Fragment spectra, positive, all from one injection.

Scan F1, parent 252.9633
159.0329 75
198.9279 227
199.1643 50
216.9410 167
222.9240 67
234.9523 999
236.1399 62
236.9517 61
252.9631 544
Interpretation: Likely inorganic or metal-containing ion. Retention time: 1.6 min.

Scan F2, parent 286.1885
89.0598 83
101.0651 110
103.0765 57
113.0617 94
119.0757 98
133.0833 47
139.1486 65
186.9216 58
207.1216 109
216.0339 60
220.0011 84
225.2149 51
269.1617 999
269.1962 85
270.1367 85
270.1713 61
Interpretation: C11H28NO7+; most likely C11H24O7 as [M+NH4]+. No structure assigned. This scan alone may not settle the call. Retention time: 1.6 min.
Fragment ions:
  269.1617: C11H25O7+ loss of NH3
  207.1216: C9H19O5+ loss of C2H9NO2
  139.1486: C10H19+
  113.0617: C6H9O2+
  103.0765: C5H11O2+
  89.0598: C4H9O2+
Ranked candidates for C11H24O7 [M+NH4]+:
  2-[2-[2,3-bis(2-hydroxyethoxy)propoxy]ethoxy]ethanol, OCCOCCOCC(COCCO)OCCO: 0.10
  1,3-bis[2-(2-hydroxyethoxy)ethoxy]propan-2-ol, OCCOCCOCC(O)COCCOCCO: 0.10
  OCCOCC(CO)(COCCO)COCCO: 0.05
  COCC(CO)(CO)COCC(CO)(CO)CO: 0.04
  other: 0.71

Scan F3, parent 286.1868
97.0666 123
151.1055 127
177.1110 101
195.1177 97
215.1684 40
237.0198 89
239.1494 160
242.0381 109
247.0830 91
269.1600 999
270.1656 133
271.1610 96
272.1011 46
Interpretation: C11H28NO7+; most likely C11H24O7 as [M+NH4]+. No structure assigned. This scan alone may not settle the call. Retention time: 1.6 min.
Fragment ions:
  269.1600: C11H25O7+ loss of NH3
  239.1494: C10H23O6+ loss of CH5NO
  177.1110: C8H17O4+
  97.0666: C6H9O+
Ranked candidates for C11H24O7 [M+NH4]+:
  2-[2-[2,3-bis(2-hydroxyethoxy)propoxy]ethoxy]ethanol, OCCOCCOCC(COCCO)OCCO: 0.11
  1,3-bis[2-(2-hydroxyethoxy)ethoxy]propan-2-ol, OCCOCCOCC(O)COCCOCCO: 0.11
  OCCOCC(CO)(COCCO)COCCO: 0.06
  COCC(CO)(CO)COCC(CO)(CO)CO: 0.05
  other: 0.67

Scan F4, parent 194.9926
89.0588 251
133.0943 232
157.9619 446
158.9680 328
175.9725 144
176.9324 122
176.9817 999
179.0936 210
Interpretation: Neutral losses: H2O to 176.9817. Retention time: 1.6 min.

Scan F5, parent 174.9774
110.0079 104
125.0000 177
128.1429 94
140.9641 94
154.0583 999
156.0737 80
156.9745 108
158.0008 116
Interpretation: Likely inorganic or metal-containing ion. This scan alone may not settle the call. Retention time: 1.6 min.

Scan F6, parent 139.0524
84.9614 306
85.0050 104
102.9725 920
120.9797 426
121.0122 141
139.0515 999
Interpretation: Likely inorganic or metal-containing ion. Retention time: 1.7 min.

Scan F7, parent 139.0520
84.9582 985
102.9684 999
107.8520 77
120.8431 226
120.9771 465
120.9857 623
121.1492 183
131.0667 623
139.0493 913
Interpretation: Likely inorganic or metal-containing ion. Retention time: 1.7 min.

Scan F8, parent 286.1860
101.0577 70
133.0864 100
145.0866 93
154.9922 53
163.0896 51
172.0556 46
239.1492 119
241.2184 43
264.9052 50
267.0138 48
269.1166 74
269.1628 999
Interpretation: No annotation. Retention time: 1.7 min.

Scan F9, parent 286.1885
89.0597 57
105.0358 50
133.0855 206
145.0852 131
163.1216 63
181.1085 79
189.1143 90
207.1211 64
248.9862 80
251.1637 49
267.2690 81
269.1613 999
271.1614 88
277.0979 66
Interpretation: C11H28NO7+; most likely C11H24O7 as [M+NH4]+. No structure assigned. This scan alone may not settle the call. Retention time: 1.8 min.
Fragment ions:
  269.1613: C11H25O7+ loss of NH3
  207.1211: C9H19O5+ loss of C2H9NO2
  189.1143: C9H17O4+ loss of C2H11NO3
  181.1085: C7H17O5+
  145.0852: C7H13O3+
  133.0855: C6H13O3+
  89.0597: C4H9O2+
Ranked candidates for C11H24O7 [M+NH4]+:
  1,3-bis[2-(2-hydroxyethoxy)ethoxy]propan-2-ol, OCCOCCOCC(O)COCCOCCO: 0.22
  OCCOCC(CO)(COCCO)COCCO: 0.08
  COCC(O)COCC(O)COCC(O)COC: 0.04
  COCC(CO)(CO)COCC(CO)(CO)CO: 0.03
  OCCOCCOCCOCC(CO)(CO)CO: 0.03
  other: 0.60

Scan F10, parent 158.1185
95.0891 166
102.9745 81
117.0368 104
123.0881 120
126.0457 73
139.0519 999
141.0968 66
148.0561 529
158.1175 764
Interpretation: Tentative composition C8H16NO2+. This scan alone may not settle the call. Some main peaks are unassigned, so the spectrum may be mixed. Retention time: 1.8 min.

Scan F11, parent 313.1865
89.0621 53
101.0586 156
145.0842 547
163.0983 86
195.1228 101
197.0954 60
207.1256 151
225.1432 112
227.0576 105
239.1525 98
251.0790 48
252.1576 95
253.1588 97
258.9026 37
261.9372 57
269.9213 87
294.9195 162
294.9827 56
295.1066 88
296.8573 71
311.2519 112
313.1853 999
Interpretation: Ion formula C13H29O8+; adduct and structure open. This scan alone may not settle the call. Retention time: 1.8 min.

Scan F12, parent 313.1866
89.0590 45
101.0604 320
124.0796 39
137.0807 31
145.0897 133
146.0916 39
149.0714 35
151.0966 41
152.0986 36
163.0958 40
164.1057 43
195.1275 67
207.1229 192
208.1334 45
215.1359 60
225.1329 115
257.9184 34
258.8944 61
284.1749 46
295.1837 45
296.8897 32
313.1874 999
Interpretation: C13H29O8+; most likely C13H28O8 as [M+H]+. No structure assigned. Likely class: Glycerolipids. This scan alone may not settle the call. Retention time: 1.8 min.
Fragment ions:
  313.1874: precursor
  225.1329: C9H21O6+ loss of C4H8O2
  207.1229: C9H19O5+
  163.0958: C7H15O4+
  151.0966: C6H15O4+
  137.0807: C5H13O4+
  101.0604: C5H9O2+
  89.0590: C4H9O2+
Ranked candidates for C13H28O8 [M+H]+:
  OCCOCCOCCOCC(O)COCCOCCO (in silico): 0.09
  pentaerythritol ethoxylate (3/4 EO/OH), OCCOCC(COCCO)(COCCO)COCCO: 0.05
  OCCOCCOCCOCCOCC(O)COCCO (in silico): 0.03
  other: 0.83

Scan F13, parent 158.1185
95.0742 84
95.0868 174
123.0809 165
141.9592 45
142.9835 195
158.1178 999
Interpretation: C8H16NO2+; most likely C8H15NO2 as [M+H]+. No structure assigned. Retention time: 1.9 min.
Fragment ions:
  158.1178: precursor
  123.0809: C8H11O+ loss of H2O + NH3
  95.0868: C7H11+ loss of CH5NO2
Ranked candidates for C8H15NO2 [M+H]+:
  tranexamic acid, NCC1CCC(C(=O)O)CC1: 0.41
  3-amino-2,3-dimethylcyclopentane-1-carboxylic acid, CC1C(C(=O)O)CCC1(C)N: 0.04
  other: 0.55

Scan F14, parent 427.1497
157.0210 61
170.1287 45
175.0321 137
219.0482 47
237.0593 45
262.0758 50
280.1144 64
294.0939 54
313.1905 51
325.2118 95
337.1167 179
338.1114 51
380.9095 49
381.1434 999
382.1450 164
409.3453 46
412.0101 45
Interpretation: Tentative composition C23H21F2N2O4+. This scan alone may not settle the call. Retention time: 1.9 min.
Fragment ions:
  381.1434: C22H19F2N2O2+ loss of CH2O2

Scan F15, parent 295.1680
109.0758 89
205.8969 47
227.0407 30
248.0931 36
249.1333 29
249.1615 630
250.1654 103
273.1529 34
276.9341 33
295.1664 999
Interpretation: Tentative composition C15H23N2O4+. This scan alone may not settle the call. Retention time: 2.0 min.
Fragment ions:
  295.1664: precursor
  249.1615: C14H21N2O2+ loss of CH2O2
  109.0758: C6H9N2+

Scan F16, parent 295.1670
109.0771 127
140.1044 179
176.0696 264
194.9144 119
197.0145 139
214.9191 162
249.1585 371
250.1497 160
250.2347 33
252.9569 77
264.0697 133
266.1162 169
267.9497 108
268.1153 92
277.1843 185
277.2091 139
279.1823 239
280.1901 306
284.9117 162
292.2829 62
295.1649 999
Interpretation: Tentative composition C15H23N2O4+. This scan alone may not settle the call. Some main peaks are unassigned, so the spectrum may be mixed. Retention time: 2.0 min.

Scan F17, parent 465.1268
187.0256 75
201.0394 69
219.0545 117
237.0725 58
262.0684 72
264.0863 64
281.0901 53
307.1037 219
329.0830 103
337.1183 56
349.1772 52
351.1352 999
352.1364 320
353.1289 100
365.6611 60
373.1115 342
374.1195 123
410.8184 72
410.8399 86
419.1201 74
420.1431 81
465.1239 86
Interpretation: Tentative formulas, best first: C19H21N4O10+ (score 0.38, explains 85%). Retention time: 2.0 min.

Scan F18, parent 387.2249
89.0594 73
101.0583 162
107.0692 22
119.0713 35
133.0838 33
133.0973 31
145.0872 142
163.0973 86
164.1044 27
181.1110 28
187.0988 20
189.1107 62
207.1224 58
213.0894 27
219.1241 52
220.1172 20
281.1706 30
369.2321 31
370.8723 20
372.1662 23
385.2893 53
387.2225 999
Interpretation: Fragments with one fitting formula: 107.0692 C4H11O3+, 89.0594 C4H9O2+. Retention time: 2.2 min.

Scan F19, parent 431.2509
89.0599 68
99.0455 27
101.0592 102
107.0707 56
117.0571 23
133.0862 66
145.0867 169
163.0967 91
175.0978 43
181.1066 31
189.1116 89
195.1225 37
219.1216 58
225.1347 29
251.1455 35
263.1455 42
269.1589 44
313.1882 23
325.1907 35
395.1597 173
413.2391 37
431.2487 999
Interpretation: Neutral losses: H2O to 413.2391. Fragments with one fitting formula: 89.0599 C4H9O2+. Retention time: 2.3 min.

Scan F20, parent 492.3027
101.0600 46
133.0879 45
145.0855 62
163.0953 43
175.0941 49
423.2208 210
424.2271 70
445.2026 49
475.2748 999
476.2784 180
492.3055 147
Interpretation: Tentative composition C20H46NO12+. Retention time: 2.4 min.
Fragment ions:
  492.3055: precursor
  475.2748: C20H43O12+ loss of NH3
  163.0953: C7H15O4+
  145.0855: C7H13O3+
  133.0879: C6H13O3+
  101.0600: C5H9O2+
Ranked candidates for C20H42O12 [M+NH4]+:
  OCC(O)COCCOCCOCCOCCOCCOCCOCCOCC(O)CO (in silico): 0.05
  OCCOCCOCCOCC(O)COCCOCC(O)COCCOCCOCCO (in silico): 0.03
  OCCOCC(COCCOCCOCCOCC(COCCO)OCCO)OCCO (in silico): 0.03
  other: 0.89

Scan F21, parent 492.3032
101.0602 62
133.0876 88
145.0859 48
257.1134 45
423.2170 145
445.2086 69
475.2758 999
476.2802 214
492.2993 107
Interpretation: Tentative composition C20H46NO12+. Retention time: 2.4 min.
Fragment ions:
  492.2993: precursor
  475.2758: C20H43O12+ loss of NH3
  145.0859: C7H13O3+
  133.0876: C6H13O3+
  101.0602: C5H9O2+
Ranked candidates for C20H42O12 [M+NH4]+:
  OCC(O)COCCOCCOCCOCCOCCOCCOCCOCC(O)CO (in silico): 0.05
  OCCOCCOCCOCC(O)COCCOCC(O)COCCOCCOCCO (in silico): 0.03
  OCCOCC(COCCOCCOCCOCC(COCCO)OCCO)OCCO (in silico): 0.03
  other: 0.89

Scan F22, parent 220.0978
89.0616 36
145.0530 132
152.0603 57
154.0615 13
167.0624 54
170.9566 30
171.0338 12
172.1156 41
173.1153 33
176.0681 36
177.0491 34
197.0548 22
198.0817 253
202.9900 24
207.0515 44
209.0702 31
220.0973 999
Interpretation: Tentative composition C12H14NO3+. This scan alone may not settle the call. Retention time: 2.4 min.

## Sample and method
Organism: Homo sapiens
Mass spectrometer: maXis
Clinical group: healthy
Material: facial skin swab
Method: C18 reverse phase, ESI positive, maXis
Extract: ethanol-water 1:1
Project: Shiseido skin samples
